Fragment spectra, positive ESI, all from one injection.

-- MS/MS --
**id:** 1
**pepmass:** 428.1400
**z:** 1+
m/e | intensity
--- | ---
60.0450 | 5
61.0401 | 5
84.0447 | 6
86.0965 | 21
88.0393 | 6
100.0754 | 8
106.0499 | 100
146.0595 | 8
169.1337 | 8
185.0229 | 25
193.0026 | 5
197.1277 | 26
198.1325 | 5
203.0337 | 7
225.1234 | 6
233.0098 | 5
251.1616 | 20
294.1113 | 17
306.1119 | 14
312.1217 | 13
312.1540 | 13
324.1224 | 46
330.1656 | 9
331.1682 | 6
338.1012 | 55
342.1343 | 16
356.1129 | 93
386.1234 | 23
Low-mass fragments fit 169.1337 C9H17N2O+, 106.0499 C3H8NO3+, 100.0754 C5H10NO+, 88.0393 C3H6NO2+, 86.0965 C5H12N+, 84.0447 C4H6NO+, 60.0450 C2H6NO+. Commonly read as 86.0965 (leucine or isoleucine immonium), though other structures fit. RT = 68 s

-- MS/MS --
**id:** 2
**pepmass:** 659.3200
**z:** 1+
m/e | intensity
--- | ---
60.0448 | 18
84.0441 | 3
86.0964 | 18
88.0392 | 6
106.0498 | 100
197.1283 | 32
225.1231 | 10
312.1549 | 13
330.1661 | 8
Tentative composition C28H47N6O12+. RT = 68 s.
Assigned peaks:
  60.0448 C2H6NO+
  86.0964 C5H12N+
  88.0392 C3H6NO2+
  106.0498 C3H8NO3+
  197.1283 C10H17N2O2+
  225.1231 C11H17N2O3+
  312.1549 C14H22N3O5+
  330.1661 C14H24N3O6+
Possible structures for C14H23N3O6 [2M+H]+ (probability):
  CC(C)CC(NC(=O)C1CCC(=O)N1)C(=O)NC(CO)C(=O)O (in silico) (20%)
  not listed (80%)

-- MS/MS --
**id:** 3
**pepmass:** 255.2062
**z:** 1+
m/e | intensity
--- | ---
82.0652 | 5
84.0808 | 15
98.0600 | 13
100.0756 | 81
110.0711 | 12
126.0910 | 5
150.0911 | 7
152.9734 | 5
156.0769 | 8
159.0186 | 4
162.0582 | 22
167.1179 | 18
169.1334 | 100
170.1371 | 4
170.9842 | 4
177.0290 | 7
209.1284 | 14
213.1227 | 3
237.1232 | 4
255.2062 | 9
Tentative composition C14H27N2O2+. RT = 68 s.
Assigned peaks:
  82.0652 C5H8N+
  84.0808 C5H10N+
  98.0600 C5H8NO+
  100.0756 C5H10NO+
  126.0910 C7H12NO+
  167.1179 C9H15N2O+ (loss of C5H12O)
  169.1334 C9H17N2O+ (loss of C5H10O)
  255.2062 C14H27N2O2+ (precursor)

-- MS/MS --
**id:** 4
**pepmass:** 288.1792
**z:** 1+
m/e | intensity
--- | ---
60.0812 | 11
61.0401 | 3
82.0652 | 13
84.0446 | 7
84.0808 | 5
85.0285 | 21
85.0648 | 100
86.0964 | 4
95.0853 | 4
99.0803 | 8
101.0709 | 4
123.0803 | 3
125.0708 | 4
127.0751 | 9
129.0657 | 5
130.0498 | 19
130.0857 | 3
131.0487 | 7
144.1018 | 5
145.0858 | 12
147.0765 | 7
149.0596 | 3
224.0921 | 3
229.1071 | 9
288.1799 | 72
Ion C14H26NO5+, likely [M+H]+ of C14H25NO5; structure open. RT = 69 s.
Assigned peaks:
  60.0812 C3H10N+
  82.0652 C5H8N+
  84.0446 C4H6NO+
  84.0808 C5H10N+
  85.0285 C4H5O2+
  85.0648 C5H9O+
  86.0964 C5H12N+
  95.0853 C7H11+
  99.0803 C6H11O+
  127.0751 C7H11O2+
  130.0498 C5H8NO3+
  131.0487 C9H7O+
  144.1018 C7H14NO2+
  145.0858 C7H13O3+
  229.1071 C11H17O5+ (loss of C3H9N)
  288.1799 C14H26NO5+ (precursor)
Possible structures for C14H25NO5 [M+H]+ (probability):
  C[N+](C)(C)CC(CC(=O)[O-])OC(=O)CC1CCCCO1 (in silico) (9%)
  not listed (91%)

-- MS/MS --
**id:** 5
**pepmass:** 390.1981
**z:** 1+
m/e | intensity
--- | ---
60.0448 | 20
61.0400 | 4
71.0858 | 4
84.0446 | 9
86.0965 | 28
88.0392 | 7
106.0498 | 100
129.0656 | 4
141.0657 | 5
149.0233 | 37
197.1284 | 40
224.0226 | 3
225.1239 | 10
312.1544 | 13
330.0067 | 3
Low-mass fragments fit 106.0498 C3H8NO3+, 88.0392 C3H6NO2+, 86.0965 C5H12N+, 84.0446 C4H6NO+, 60.0448 C2H6NO+. Commonly read as 86.0965 (leucine or isoleucine immonium), though other structures fit. RT = 69 s

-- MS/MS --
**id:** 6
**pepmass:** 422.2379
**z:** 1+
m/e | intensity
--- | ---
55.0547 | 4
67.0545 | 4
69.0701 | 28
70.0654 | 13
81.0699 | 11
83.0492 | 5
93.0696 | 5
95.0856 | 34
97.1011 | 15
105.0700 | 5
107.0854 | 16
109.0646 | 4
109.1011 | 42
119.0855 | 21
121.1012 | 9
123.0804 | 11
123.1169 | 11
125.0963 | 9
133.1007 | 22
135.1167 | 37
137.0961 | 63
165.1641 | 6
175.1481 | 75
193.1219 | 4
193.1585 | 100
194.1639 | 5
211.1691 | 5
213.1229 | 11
Ion C19H36NO9+, likely [M+NH4]+ of C19H32O9; structure open. RT = 69 s.
Assigned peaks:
  55.0547 C4H7+
  69.0701 C5H9+
  81.0699 C6H9+
  83.0492 C5H7O+
  93.0696 C7H9+
  95.0856 C7H11+
  97.1011 C7H13+
  105.0700 C8H9+
  107.0854 C8H11+
  109.1011 C8H13+
  119.0855 C9H11+
  121.1012 C9H13+
  123.0804 C8H11O+
  123.1169 C9H15+
  125.0963 C8H13O+
  133.1007 C10H13+
  135.1167 C10H15+
  137.0961 C9H13O+
  165.1641 C12H21+
  175.1481 C13H19+
  193.1585 C13H21O+
  211.1691 C13H23O2+

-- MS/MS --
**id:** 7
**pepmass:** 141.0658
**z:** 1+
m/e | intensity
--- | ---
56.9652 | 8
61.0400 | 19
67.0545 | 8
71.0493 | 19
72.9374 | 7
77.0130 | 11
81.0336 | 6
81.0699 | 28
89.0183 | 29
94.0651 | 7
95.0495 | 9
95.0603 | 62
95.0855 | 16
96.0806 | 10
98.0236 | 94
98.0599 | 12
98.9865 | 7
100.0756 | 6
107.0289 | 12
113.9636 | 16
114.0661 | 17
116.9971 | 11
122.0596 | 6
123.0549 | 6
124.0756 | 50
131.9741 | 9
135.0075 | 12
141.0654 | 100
Ion C6H9N2O2+, likely [M+H]+ of C6H8N2O2; structure open. RT = 70 s.
Assigned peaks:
  67.0545 C5H7+ (loss of CH2N2O2)
  71.0493 C4H7O+ (loss of C2H2N2O)
  77.0130 C4HN2+ (loss of C2H8O2)
  81.0336 C5H5O+ (loss of CH4N2O)
  95.0603 C5H7N2+ (loss of CH2O2)
  98.0236 C4H4NO2+ (loss of C2H5N)
  98.0599 C5H8NO+ (loss of HNCO)
  123.0549 C6H7N2O+ (loss of H2O)
  141.0654 C6H9N2O2+ (precursor)

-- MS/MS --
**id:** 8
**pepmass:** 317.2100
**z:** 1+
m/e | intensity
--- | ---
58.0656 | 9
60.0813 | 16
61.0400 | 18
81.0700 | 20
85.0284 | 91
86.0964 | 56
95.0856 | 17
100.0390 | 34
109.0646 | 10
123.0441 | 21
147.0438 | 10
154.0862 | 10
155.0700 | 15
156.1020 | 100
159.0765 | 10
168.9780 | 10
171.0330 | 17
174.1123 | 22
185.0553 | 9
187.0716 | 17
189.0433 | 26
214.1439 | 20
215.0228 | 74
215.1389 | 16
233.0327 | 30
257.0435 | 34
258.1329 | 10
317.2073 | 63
Low-mass fragments fit 155.0700 C8H11O3+, 123.0441 C7H7O2+, 109.0646 C7H9O+, 100.0390 C4H6NO2+, 95.0856 C7H11+, 86.0964 C5H12N+, 85.0284 C4H5O2+, 81.0700 C6H9+, 60.0813 C3H10N+, 58.0656 C3H8N+. Commonly read as 86.0964 (leucine or isoleucine immonium), 85.0284 (the acylcarnitine marker), though other structures fit. RT = 70 s

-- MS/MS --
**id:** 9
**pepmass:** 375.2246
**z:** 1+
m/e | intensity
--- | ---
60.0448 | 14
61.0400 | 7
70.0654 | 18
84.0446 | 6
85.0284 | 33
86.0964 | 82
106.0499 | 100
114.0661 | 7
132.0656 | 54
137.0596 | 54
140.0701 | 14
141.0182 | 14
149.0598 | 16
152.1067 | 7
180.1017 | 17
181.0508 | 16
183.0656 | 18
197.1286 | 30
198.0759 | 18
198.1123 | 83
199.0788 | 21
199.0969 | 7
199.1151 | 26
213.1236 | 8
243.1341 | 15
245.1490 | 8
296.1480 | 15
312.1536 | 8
Low-mass fragments fit 152.1067 C9H14NO+, 141.0182 C6H5O4+, 132.0656 C5H10NO3+, 114.0661 C4H8N3O+, 106.0499 C3H8NO3+, 86.0964 C5H12N+, 85.0284 C4H5O2+, 84.0446 C4H6NO+, 70.0654 C4H8N+, 60.0448 C2H6NO+. Commonly read as 86.0964 (leucine or isoleucine immonium), 70.0654 (proline immonium), though other structures fit. RT = 72 s

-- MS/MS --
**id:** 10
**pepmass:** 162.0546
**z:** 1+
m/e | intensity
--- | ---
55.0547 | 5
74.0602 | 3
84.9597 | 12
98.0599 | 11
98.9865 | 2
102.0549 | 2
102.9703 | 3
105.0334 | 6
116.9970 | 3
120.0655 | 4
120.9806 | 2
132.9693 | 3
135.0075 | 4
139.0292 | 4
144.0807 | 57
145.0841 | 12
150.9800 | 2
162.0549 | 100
Ion formula C9H8NO2+; adduct and structure open. This scan alone may not settle the call. RT = 72 s

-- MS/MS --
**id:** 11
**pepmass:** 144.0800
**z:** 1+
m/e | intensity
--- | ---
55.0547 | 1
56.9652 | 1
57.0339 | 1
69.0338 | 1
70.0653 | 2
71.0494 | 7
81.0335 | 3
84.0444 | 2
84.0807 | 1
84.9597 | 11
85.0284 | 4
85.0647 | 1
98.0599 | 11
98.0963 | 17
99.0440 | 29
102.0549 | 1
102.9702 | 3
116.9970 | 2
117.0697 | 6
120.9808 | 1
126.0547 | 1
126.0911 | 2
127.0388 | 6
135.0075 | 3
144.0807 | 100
Tentative composition C10H10N+. This spectrum alone may not be enough to confirm it. RT = 72 s

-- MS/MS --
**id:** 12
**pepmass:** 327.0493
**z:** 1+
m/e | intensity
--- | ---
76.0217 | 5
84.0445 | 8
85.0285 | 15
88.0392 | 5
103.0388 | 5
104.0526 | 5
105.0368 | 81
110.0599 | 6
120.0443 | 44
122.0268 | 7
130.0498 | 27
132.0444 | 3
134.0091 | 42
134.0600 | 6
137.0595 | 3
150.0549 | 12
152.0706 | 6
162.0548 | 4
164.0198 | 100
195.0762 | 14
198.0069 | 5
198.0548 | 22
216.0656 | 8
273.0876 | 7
[M+H]+ of C10H18N2O4S3, probably CC(=O)NC(CSC(S)=NCCC[S+](C)[O-])C(=O)O. Likely class: Carboxylic acids and derivatives. RT = 73 s.
Assigned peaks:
  76.0217 C2H6NS+
  84.0445 C4H6NO+
  85.0285 C4H5O2+
  88.0392 C3H6NO2+
  103.0388 C4H7O3+
  104.0526 C4H10NS+
  105.0368 C4H9OS+
  110.0599 C6H8NO+
  120.0443 C7H6NO+
  122.0268 C3H8NO2S+
  130.0498 C5H8NO3+
  134.0091 C4H8NS2+
  134.0600 C8H8NO+
  150.0549 C8H8NO2+
  152.0706 C8H10NO2+
  164.0198 C5H10NOS2+
  198.0069 C5H12NOS3+
Possible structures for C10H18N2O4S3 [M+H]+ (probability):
  CC(=O)NC(CSC(S)=NCCC[S+](C)[O-])C(=O)O (74%)
  not listed (26%)

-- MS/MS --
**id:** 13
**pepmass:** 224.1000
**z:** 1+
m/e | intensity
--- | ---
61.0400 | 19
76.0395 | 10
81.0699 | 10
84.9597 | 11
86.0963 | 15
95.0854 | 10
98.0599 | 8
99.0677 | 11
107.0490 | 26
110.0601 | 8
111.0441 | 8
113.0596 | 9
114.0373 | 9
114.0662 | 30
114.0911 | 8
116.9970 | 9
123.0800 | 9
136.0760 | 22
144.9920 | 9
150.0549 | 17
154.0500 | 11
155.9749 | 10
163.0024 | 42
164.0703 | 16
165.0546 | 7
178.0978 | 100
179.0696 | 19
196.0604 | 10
Low-mass fragments fit 114.0911 C6H12NO+, 114.0662 C4H8N3O+, 113.0596 C6H9O2+, 111.0441 C6H7O2+, 110.0601 C6H8NO+, 98.0599 C5H8NO+, 86.0963 C5H12N+, 76.0395 C2H6NO2+. Commonly read as 86.0963 (leucine or isoleucine immonium), though other structures fit. RT = 73 s

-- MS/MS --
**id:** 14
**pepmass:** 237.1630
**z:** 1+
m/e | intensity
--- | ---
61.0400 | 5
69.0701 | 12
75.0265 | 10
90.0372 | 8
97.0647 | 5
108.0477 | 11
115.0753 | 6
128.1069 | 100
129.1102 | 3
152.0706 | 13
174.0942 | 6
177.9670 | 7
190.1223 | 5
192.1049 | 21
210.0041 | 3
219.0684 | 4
Neutral losses: C2H7N to 192.1049. Low-mass fragments fit 69.0701 C5H9+. Formula candidates: C10H25N2O2S+ (score 0.28, explains 70%). RT = 74 s

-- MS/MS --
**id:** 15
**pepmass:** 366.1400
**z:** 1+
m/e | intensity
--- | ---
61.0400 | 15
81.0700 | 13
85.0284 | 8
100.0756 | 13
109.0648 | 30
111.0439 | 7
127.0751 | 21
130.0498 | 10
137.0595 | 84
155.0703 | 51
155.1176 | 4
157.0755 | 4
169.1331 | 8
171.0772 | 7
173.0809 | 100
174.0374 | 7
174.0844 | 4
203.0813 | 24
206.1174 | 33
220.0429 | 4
Tentative composition C14H24NO10+. RT = 74 s.
Assigned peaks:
  81.0700 C6H9+
  85.0284 C4H5O2+
  109.0648 C7H9O+
  111.0439 C6H7O2+
  127.0751 C7H11O2+
  137.0595 C8H9O2+
  155.0703 C8H11O3+
  173.0809 C8H13O4+
  206.1174 C12H16NO2+

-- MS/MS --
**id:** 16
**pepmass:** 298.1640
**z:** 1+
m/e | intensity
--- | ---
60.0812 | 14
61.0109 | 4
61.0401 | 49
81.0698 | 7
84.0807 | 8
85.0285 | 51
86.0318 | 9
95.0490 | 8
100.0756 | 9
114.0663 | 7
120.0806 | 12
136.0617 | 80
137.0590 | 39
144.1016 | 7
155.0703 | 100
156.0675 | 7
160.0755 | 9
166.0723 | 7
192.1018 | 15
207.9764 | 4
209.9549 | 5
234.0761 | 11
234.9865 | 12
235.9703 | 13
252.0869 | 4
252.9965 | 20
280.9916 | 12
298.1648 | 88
Ion C15H24NO5+, likely [M+H]+ of C15H23NO5; structure open. This scan alone may not settle the call. RT = 74 s.
Assigned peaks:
  60.0812 C3H10N+
  81.0698 C6H9+
  84.0807 C5H10N+
  85.0285 C4H5O2+
  95.0490 C6H7O+
  100.0756 C5H10NO+
  120.0806 C8H10N+
  137.0590 C8H9O2+
  144.1016 C7H14NO2+
  155.0703 C8H11O3+
  160.0755 C10H10NO+
  192.1018 C11H14NO2+
  298.1648 C15H24NO5+ (precursor)

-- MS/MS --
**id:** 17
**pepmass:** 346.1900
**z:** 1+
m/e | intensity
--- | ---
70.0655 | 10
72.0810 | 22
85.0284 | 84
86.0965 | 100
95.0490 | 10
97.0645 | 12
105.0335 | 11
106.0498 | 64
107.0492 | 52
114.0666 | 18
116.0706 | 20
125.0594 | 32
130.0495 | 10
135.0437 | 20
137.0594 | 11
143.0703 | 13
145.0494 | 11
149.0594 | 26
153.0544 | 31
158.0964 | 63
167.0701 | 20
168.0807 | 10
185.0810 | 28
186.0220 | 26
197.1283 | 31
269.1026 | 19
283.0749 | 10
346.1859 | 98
Low-mass fragments fit 158.0964 C11H12N+, 153.0544 C8H9O3+, 143.0703 C7H11O3+, 130.0495 C5H8NO3+, 125.0594 C7H9O2+, 116.0706 C5H10NO2+, 107.0492 C7H7O+, 106.0498 C3H8NO3+, 97.0645 C6H9O+, 95.0490 C6H7O+, 86.0965 C5H12N+, 85.0284 C4H5O2+, 72.0810 C4H10N+, 70.0655 C4H8N+. Commonly read as 86.0965 (leucine or isoleucine immonium), though other structures fit. RT = 75 s

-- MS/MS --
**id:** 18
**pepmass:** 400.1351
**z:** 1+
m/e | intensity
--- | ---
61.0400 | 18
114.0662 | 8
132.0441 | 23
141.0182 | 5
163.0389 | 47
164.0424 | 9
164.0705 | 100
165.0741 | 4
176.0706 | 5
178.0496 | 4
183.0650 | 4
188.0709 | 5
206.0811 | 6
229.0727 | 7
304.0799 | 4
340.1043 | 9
Low-mass fragments fit 114.0662 C4H8N3O+. Formula candidates: C16H22N3O9+ (score 0.33, explains 95%). RT = 76 s

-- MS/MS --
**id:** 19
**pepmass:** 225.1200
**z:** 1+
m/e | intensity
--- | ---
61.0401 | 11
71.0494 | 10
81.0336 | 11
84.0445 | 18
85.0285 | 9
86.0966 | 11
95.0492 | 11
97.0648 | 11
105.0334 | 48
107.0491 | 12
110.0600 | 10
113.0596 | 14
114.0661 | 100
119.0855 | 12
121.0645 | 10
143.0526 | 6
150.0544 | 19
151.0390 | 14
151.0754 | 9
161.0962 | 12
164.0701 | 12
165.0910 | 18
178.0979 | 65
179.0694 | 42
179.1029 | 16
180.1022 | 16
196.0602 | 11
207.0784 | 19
Low-mass fragments fit 113.0596 C6H9O2+, 97.0648 C6H9O+, 86.0966 C5H12N+, 85.0285 C4H5O2+, 84.0445 C4H6NO+, 71.0494 C4H7O+. Commonly read as 84.0445 (glutamate or glutamine fragment), though other structures fit. RT = 76 s

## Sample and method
Sample origin: Homo sapiens
Mass spectrometer: Q Exactive
Study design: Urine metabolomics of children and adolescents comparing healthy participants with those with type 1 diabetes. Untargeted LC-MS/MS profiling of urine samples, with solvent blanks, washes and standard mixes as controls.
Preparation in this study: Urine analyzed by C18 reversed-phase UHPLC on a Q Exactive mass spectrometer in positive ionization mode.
Sample: clinical group: healthy; method: C18 RP-UHPLC positive mode, Q Exactive; material: urine
Data set: SEED Grants - - Urine
Accession: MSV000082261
